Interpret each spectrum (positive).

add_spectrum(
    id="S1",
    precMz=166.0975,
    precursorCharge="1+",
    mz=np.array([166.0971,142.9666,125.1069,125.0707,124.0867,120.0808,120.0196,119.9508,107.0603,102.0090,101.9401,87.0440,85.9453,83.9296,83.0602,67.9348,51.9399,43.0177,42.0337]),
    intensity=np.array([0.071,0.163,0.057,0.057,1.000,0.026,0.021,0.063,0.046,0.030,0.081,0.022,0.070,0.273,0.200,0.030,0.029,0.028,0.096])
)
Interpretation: Ion formula probably C8H12N3O+. The call may need more than this one scan. Estimated probability 0.84. The spectrum may be mixed. tR 0.1 min. Collision energy 35.
Peaks:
42.0337 = C2H4N+ (loss of C6H8N2O)
83.0602 = C4H7N2+ (loss of C4H5NO)
107.0603 = C6H7N2+ (loss of C2H5NO)
124.0867 = C6H10N3+ (loss of C2H2O)
125.0707 = C6H9N2O+ (loss of C2H3N)
166.0971 = C8H12N3O+ (precursor)

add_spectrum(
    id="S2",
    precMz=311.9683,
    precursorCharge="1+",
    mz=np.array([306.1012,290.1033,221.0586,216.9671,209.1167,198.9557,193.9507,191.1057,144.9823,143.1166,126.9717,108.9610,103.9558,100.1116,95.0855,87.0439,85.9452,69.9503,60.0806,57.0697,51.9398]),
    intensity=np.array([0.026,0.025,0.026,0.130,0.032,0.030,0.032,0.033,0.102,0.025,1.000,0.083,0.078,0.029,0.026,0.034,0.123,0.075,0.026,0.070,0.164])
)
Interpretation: Reads as inorganic or metal-containing ion. Estimated probability 0.80. tR 0.1 min. Collision energy 35.

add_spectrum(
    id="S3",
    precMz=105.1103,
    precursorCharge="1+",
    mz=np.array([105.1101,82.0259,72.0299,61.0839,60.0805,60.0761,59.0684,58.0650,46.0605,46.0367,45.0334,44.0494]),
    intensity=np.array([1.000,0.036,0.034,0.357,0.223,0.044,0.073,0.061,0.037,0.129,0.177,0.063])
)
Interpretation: Composition C5H14NO+; not identified further. The selected precursor is its M+1 isotope peak. tR 8.8 min. Collision energy 35.

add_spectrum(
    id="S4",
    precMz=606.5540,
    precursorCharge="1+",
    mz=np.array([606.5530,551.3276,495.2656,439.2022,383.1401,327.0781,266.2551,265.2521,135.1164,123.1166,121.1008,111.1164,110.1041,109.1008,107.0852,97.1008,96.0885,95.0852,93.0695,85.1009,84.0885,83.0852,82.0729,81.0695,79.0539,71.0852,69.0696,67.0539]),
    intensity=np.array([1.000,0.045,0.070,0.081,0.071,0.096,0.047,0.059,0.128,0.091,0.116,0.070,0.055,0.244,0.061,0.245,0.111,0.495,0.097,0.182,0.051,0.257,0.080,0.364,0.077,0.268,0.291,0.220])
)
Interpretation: Ion formula probably C39H73O4+. tR 4.2 min. Collision energy 35.

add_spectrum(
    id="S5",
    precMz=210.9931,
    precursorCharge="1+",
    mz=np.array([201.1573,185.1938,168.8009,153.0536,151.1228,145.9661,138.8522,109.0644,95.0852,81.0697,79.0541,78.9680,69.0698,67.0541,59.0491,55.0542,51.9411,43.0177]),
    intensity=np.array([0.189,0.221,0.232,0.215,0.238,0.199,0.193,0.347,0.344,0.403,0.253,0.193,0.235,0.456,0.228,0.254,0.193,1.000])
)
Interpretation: No formula scored well. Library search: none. tR 2.4 min. Collision energy 35.

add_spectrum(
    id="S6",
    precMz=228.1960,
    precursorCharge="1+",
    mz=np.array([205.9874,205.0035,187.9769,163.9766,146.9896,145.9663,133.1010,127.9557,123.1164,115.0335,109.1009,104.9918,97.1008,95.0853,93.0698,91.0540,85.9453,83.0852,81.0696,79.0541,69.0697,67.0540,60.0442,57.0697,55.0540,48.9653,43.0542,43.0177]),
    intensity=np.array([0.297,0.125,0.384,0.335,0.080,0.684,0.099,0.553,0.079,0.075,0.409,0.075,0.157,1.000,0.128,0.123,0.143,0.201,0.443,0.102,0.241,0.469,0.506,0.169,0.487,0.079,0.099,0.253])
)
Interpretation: Ion formula probably C13H26NO2+. Estimated probability 0.80. The spectrum may be mixed. tR 0.5 min. Collision energy 35.
Peaks:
43.0177 = C2H3O+ (loss of C11H23NO)
43.0542 = C3H7+ (loss of C10H19NO2)
55.0540 = C4H7+ (loss of C9H19NO2)
57.0697 = C4H9+ (loss of C9H17NO2)
60.0442 = C2H6NO+ (loss of C11H20O)
67.0540 = C5H7+ (loss of C8H19NO2)
69.0697 = C5H9+ (loss of C8H17NO2)
79.0541 = C6H7+ (loss of C7H19NO2)
81.0696 = C6H9+ (loss of C7H17NO2)
83.0852 = C6H11+ (loss of C7H15NO2)
91.0540 = C7H7+ (loss of C6H19NO2)
93.0698 = C7H9+ (loss of C6H17NO2)
95.0853 = C7H11+ (loss of C6H15NO2)
97.1008 = C7H13+ (loss of C6H13NO2)
109.1009 = C8H13+ (loss of C5H13NO2)
123.1164 = C9H15+ (loss of C4H11NO2)
133.1010 = C10H13+ (loss of C3H13NO2)

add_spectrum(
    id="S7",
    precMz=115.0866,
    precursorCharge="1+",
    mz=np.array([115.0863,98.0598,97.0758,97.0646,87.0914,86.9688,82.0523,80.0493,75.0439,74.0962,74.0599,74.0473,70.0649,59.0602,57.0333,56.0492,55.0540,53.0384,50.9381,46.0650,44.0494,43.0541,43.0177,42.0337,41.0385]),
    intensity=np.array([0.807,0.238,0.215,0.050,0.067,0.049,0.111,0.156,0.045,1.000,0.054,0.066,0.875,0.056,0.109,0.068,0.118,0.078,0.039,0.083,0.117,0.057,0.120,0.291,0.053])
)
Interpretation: Ion C5H11N2O+, likely [M+H]+ of C5H10N2O; structure open. Estimated probability 0.84. tR 7.1 min. Collision energy 35.
Peaks:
41.0385 = C3H5+ (loss of C2H6N2O)
42.0337 = C2H4N+ (loss of C3H7NO)
43.0177 = C2H3O+ (loss of C3H8N2)
43.0541 = C3H7+ (loss of C2H4N2O)
44.0494 = C2H6N+ (loss of C3H5NO)
46.0650 = C2H8N+ (loss of C3H3NO)
53.0384 = C4H5+ (loss of CH6N2O)
55.0540 = C4H7+ (loss of CH4N2O)
56.0492 = C3H6N+ (loss of C2H5NO)
57.0333 = C3H5O+ (loss of C2H6N2)
59.0602 = C2H7N2+ (loss of C3H4O)
70.0649 = C4H8N+ (loss of CH3NO)
74.0599 = C3H8NO+ (loss of C2H3N)
80.0493 = C5H6N+ (loss of H2O + NH3)
87.0914 = C4H11N2+ (loss of CO)
97.0758 = C5H9N2+ (loss of H2O)
98.0598 = C5H8NO+ (loss of NH3)
115.0863 = C5H11N2O+ (precursor)

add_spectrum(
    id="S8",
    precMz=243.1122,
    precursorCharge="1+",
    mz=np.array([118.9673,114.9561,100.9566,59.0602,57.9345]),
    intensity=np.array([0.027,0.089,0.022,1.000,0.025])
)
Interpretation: By mass alone: 59.0602 C2H7N2+. Tentative formulas, best first: C14H15N2O2+ (43% of fragment height). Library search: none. tR 8.2 min. Collision energy 35.

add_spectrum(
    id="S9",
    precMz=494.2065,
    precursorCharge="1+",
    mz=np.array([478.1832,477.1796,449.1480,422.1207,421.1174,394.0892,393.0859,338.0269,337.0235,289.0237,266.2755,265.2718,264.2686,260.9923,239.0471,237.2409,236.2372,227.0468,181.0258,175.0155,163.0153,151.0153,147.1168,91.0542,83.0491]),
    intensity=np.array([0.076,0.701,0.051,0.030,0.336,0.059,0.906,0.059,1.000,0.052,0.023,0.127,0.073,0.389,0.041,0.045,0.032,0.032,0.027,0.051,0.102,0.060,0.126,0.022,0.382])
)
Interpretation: Ion formula probably C21H38NO8P2+. This ion alone may not settle the call. Estimated probability 0.73. tR 1.1 min. Collision energy 35.
Peaks:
83.0491 = C5H7O+
147.1168 = C11H15+
151.0153 = C4H8O4P+
163.0153 = C5H8O4P+
175.0155 = C6H8O4P+
239.0471 = C11H12O4P+
260.9923 = C5H11O8P2+
264.2686 = C18H34N+
289.0237 = C7H15O8P2+
337.0235 = C11H15O8P2+ (loss of C10H23N)
393.0859 = C15H23O8P2+ (loss of C6H15N)
421.1174 = C17H27O8P2+ (loss of C4H11N)
449.1480 = C19H31O8P2+ (loss of C2H7N)
477.1796 = C21H35O8P2+ (loss of NH3)

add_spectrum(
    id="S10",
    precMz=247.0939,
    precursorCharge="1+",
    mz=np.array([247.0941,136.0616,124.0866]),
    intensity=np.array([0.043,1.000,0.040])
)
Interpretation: Ion formula probably C10H11N6O2+. Estimated probability 0.64. tR 3.2 min. Collision energy 35.
Peaks:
136.0616 = C5H6N5+ (loss of C5H5NO2)
247.0941 = C10H11N6O2+ (precursor)

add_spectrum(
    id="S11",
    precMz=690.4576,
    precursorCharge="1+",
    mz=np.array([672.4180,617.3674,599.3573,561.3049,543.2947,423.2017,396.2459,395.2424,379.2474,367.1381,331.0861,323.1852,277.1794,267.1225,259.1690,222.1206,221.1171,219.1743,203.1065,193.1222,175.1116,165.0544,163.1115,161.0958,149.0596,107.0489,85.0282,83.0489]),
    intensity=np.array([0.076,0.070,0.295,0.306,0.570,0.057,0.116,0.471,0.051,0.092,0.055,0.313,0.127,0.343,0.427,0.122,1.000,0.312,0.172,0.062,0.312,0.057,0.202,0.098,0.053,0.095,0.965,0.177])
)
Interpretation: Ion C39H64NO9+, likely [M+NH4]+ of C39H60O9; structure open. Estimated probability 0.73. tR 1.1 min. Collision energy 35.
Peaks:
83.0489 = C5H7O+
85.0282 = C4H5O2+
107.0489 = C7H7O+
149.0596 = C9H9O2+
161.0958 = C11H13O+
163.1115 = C11H15O+
165.0544 = C9H9O3+
175.1116 = C12H15O+
193.1222 = C12H17O2+
203.1065 = C13H15O2+
219.1743 = C15H23O+
221.1171 = C13H17O3+
259.1690 = C17H23O2+
267.1225 = C14H19O5+
277.1794 = C17H25O3+
323.1852 = C18H27O5+
367.1381 = C18H23O8+
379.2474 = C22H35O5+
395.2424 = C22H35O6+
561.3049 = C31H45O9+ (loss of C8H19N)
617.3674 = C35H53O9+ (loss of C4H11N)

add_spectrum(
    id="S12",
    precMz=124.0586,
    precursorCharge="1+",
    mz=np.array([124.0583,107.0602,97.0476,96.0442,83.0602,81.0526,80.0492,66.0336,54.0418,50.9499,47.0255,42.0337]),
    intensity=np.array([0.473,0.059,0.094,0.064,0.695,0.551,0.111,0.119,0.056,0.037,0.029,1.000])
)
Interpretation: Composition C6H7N2O+; not identified further. The selected precursor is its M+1 isotope peak. Estimated probability 0.94. The spectrum may be mixed. tR 1.7 min. Collision energy 35.

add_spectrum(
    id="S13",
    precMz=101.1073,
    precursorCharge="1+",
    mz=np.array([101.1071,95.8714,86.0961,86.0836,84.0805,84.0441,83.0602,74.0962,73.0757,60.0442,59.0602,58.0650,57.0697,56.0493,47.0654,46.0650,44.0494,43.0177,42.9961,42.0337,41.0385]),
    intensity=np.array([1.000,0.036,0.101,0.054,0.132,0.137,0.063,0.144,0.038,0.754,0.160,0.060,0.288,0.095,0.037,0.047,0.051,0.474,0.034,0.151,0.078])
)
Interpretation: Ion C5H13N2+, likely [M+H]+ of C5H12N2; structure open. tR 8.3 min. Collision energy 35.

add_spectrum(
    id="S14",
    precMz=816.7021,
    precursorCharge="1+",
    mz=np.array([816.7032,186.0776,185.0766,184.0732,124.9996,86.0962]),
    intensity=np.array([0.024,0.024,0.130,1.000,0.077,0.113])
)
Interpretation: Likely the lipid SM 42:1;O2 (C47H95N2O6P, [M+H]+). The selected precursor is its M+1 isotope peak. Estimated probability 0.80. tR 8.0 min. Collision energy 35.

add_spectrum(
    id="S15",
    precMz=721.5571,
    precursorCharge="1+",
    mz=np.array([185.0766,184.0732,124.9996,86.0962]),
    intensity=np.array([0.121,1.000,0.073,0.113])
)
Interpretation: Composition C39H79NO8P+; not identified further. Class: Glycerophospholipids. The selected precursor is its M+1 isotope peak. Estimated probability 0.98. The spectrum may be mixed. tR 6.0 min. Collision energy 35.

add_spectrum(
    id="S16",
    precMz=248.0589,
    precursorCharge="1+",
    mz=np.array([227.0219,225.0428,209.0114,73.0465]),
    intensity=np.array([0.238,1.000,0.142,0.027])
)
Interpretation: Reads as siloxane background ion. Estimated probability 0.95. tR 1.0 min. Collision energy 35.

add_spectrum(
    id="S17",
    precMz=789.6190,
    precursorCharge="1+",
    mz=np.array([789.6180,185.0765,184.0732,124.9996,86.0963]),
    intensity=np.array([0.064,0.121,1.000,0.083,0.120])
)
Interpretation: [M+H]+ of PC 36:1, C44H86NO8P. The selected precursor is its M+1 isotope peak. Estimated probability 0.90. tR 1.2 min. Collision energy 35.

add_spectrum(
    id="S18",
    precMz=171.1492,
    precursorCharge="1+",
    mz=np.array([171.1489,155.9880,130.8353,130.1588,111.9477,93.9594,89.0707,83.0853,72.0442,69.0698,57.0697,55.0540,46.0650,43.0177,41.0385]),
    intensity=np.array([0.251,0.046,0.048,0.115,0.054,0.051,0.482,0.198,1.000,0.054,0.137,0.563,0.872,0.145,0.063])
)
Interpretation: [M+H]+ of C9H18N2O; best candidate, uncertain: 3-Cyclohexyl-1,1-dimethylurea, CN(C)C(=O)NC1CCCCC1. Class: Organic carbonic acids and derivatives. Estimated probability 0.50. tR 0.9 min. Collision energy 35.
Peaks:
41.0385 = C3H5+ (loss of C6H14N2O)
43.0177 = C2H3O+ (loss of C7H16N2)
46.0650 = C2H8N+ (loss of C7H11NO)
55.0540 = C4H7+ (loss of C5H12N2O)
57.0697 = C4H9+ (loss of C5H10N2O)
69.0698 = C5H9+ (loss of C4H10N2O)
72.0442 = C3H6NO+ (loss of C6H13N)
83.0853 = C6H11+ (loss of C3H8N2O)
89.0707 = C3H9N2O+ (loss of C6H10)
171.1489 = C9H19N2O+ (precursor)
Structure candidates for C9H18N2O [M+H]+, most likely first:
3-Cyclohexyl-1,1-dimethylurea, CN(C)C(=O)NC1CCCCC1, p=0.50
something else, p=0.50

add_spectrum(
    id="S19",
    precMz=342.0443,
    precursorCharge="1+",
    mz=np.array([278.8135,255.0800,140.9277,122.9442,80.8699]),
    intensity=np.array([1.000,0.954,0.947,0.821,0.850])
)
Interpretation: Reads as inorganic or metal-containing ion. Estimated probability 0.65. tR 8.7 min. Collision energy 35.

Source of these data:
Source: Homo sapiens
MS platform: Thermo Orbitrap Fusion Lumos Tribrid
Material: CAR-T cells
Treatment: untreated control
Method: HILIC positive mode
Health: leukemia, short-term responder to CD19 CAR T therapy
Sample metadata: outcome: Short term responders
Dataset: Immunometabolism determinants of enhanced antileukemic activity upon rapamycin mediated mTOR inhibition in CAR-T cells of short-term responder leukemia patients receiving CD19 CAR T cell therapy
